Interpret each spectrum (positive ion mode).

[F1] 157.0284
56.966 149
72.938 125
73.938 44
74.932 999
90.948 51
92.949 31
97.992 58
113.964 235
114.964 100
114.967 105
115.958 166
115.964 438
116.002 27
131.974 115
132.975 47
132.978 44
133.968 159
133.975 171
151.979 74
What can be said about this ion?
Likely inorganic or metal-containing ion. The spectrum may be mixed. Elutes at 550 s. CE 35.

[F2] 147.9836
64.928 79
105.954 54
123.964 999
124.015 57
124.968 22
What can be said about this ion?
Likely inorganic or metal-containing ion. Elutes at 553 s. CE 35.

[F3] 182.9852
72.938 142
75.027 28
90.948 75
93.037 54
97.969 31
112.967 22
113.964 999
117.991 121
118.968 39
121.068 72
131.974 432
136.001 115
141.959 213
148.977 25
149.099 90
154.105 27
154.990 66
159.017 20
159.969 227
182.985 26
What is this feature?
Likely inorganic or metal-containing ion. Elutes at 549 s. CE 35.

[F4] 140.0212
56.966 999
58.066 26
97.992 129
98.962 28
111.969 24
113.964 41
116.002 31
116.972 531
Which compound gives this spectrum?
Likely inorganic or metal-containing ion. Elutes at 549 s. CE 35.

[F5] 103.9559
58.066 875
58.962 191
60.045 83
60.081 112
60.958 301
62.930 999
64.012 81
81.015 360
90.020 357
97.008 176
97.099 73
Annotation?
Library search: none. No formula scored well. The spectrum may be mixed. Elutes at 554 s. CE 35.

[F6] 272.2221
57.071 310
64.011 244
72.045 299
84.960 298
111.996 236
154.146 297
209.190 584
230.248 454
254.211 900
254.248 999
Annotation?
Composition C15H30NO3+; not identified further. Elutes at 548 s. CE 35.

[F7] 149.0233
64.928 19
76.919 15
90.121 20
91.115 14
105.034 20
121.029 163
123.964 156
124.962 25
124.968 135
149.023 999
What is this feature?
Best ion formula, uncertain: C8H5O3+. Elutes at 553 s. CE 35.

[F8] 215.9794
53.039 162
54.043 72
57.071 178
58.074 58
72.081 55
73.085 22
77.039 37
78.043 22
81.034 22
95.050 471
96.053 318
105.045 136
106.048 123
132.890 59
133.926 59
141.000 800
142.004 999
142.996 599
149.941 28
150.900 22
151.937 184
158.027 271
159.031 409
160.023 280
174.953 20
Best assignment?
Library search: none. No formula scored well. The spectrum may be mixed. Elutes at 554 s. CE 35.

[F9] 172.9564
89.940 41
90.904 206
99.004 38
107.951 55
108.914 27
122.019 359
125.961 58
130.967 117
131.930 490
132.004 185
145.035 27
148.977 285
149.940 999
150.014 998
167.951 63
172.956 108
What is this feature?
Likely inorganic or metal-containing ion. This scan alone may not settle the call. The spectrum may be mixed. Elutes at 549 s. CE 35.

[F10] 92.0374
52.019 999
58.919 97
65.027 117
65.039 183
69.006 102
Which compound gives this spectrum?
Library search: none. No formula scored well. Mass differences fit HCN to 65.027. Elutes at 552 s. CE 35.

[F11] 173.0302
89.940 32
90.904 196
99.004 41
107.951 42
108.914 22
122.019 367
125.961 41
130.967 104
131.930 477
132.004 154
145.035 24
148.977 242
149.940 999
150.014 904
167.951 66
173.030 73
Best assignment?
Likely inorganic or metal-containing ion. This scan alone may not settle the call. Elutes at 549 s. CE 35.

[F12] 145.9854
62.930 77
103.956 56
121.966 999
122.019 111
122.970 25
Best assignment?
Likely inorganic or metal-containing ion. Elutes at 552 s. CE 35.

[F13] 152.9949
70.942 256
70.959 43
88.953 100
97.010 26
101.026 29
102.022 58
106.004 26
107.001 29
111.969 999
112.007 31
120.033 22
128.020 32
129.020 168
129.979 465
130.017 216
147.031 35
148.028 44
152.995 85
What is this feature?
Likely inorganic or metal-containing ion. This scan alone may not settle the call. Elutes at 551 s. CE 35.

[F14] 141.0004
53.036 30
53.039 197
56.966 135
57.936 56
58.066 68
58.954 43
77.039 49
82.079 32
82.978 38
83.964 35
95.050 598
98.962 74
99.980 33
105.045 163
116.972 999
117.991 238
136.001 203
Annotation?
Composition C6H5O2S+; not identified further. Some main peaks are unassigned, so the spectrum may be mixed. The spectrum may be mixed. Elutes at 549 s. CE 35.

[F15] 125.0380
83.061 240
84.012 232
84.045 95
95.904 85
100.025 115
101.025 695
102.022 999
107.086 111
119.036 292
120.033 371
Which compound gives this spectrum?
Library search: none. No formula scored well. The spectrum may be mixed. Elutes at 552 s. CE 35.

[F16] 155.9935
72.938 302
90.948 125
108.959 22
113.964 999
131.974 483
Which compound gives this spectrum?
Likely inorganic or metal-containing ion. Elutes at 551 s. CE 35.

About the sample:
Mass spectrometer: Thermo Q Exactive HF hybrid Orbitrap
Run type: pooled QC
Run details: material: Phytoplankton
Study: Kīlauea lava fuels phytoplankton bloom in the North Pacific Ocean - study of particulate metabolites
Accession: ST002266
